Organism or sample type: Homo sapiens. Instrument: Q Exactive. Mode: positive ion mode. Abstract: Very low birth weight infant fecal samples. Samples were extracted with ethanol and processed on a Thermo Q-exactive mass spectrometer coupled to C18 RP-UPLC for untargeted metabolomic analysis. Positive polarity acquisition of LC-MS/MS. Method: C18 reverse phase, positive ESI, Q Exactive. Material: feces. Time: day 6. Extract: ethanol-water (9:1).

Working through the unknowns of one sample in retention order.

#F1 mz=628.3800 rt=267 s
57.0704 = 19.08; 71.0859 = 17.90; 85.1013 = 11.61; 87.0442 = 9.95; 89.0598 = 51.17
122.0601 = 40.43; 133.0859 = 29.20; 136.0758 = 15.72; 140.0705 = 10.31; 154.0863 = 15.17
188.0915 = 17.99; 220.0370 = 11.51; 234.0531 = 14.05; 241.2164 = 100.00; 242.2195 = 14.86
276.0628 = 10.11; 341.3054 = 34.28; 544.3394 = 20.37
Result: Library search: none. Tentative formulas, best first: C31H54N3O10+ (score 0.09, explains 96%). Small ions: 136.0758 C8H10NO+, 122.0601 C7H8NO+, 89.0598 C4H9O2+, 87.0442 C4H7O2+, 85.1013 C6H13+, 71.0859 C5H11+, 57.0704 C4H9+.

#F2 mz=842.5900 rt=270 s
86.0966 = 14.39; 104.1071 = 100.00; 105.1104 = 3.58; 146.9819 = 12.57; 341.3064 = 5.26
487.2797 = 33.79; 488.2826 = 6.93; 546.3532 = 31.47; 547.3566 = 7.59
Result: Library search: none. No formula scored well. Small ions: 104.1071 C5H14NO+, 86.0966 C5H12N+.

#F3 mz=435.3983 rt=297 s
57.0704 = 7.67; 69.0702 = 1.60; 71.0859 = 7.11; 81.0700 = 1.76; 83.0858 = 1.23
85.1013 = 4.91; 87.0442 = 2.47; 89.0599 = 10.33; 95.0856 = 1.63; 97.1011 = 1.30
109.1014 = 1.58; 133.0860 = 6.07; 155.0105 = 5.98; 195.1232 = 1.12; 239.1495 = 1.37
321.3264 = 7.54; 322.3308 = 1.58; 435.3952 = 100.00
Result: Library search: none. No formula scored well. Small ions: 109.1014 C8H13+, 97.1011 C7H13+, 95.0856 C7H11+, 89.0599 C4H9O2+, 87.0442 C4H7O2+, 85.1013 C6H13+, 83.0858 C6H11+, 81.0700 C6H9+, 71.0859 C5H11+, 69.0702 C5H9+, 57.0704 C4H9+.
